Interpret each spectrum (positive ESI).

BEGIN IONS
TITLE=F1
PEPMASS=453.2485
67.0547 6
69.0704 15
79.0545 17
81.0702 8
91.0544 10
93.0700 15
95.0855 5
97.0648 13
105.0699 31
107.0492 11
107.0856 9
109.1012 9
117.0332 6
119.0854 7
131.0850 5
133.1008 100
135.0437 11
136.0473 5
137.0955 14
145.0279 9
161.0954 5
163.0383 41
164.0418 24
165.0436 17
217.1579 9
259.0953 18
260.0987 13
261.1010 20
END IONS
Small ions: 137.0955 C9H13O+, 133.1008 C10H13+, 131.0850 C10H11+, 119.0854 C9H11+, 109.1012 C8H13+, 107.0856 C8H11+, 107.0492 C7H7O+, 105.0699 C8H9+, 97.0648 C6H9O+, 93.0700 C7H9+, 91.0544 C7H7+, 81.0702 C6H9+, 79.0545 C6H7+, 69.0704 C5H9+, 67.0547 C5H7+. CE 27.5.

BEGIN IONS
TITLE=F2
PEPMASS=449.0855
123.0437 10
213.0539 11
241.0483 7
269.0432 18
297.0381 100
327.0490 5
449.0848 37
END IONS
Likely Mururin A, O=c1cc2oc3cc4c(c5oc(O)cc(c2cc1O)c35)CC(O)C(c1ccc(O)c(O)c1)O4 (C24H16O9, [M+H]+). Likely class: Flavonoids. Estimated probability 0.77. CE 27.5.
Structure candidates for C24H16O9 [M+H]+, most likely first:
0.77 Mururin A, O=c1cc2oc3cc4c(c5oc(O)cc(c2cc1O)c35)CC(O)C(c1ccc(O)c(O)c1)O4
0.23 other
Fragment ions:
449.0848 precursor
327.0490 C17H11O7+ (loss of C7H6O2)
297.0381 C16H9O6+ (loss of C8H8O3)
213.0539 C13H9O3+
123.0437 C7H7O2+

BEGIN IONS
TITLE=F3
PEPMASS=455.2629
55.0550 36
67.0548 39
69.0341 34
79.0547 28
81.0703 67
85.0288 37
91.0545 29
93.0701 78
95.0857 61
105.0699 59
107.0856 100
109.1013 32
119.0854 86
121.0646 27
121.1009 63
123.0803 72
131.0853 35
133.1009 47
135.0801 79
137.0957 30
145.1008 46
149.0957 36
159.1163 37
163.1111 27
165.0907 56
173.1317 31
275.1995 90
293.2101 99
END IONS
Likely formula C24H38O8 ([M+H]+, ion C24H39O8+). Estimated probability 0.74. CE 27.5.
Fragment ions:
293.2101 C18H29O3+ (loss of C6H10O5)
275.1995 C18H27O2+ (loss of C6H12O6)
173.1317 C13H17+
165.0907 C10H13O2+
163.1111 C11H15O+
159.1163 C12H15+
149.0957 C10H13O+
145.1008 C11H13+
137.0957 C9H13O+
135.0801 C9H11O+
133.1009 C10H13+
131.0853 C10H11+
123.0803 C8H11O+
121.1009 C9H13+
121.0646 C8H9O+
119.0854 C9H11+
109.1013 C8H13+
107.0856 C8H11+
105.0699 C8H9+
95.0857 C7H11+
93.0701 C7H9+
91.0545 C7H7+
85.0288 C4H5O2+
81.0703 C6H9+
79.0547 C6H7+
69.0341 C4H5O+
67.0548 C5H7+
55.0550 C4H7+

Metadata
Species named by the depositors: Nerium oleander
Instrument: Q Exactive
Title: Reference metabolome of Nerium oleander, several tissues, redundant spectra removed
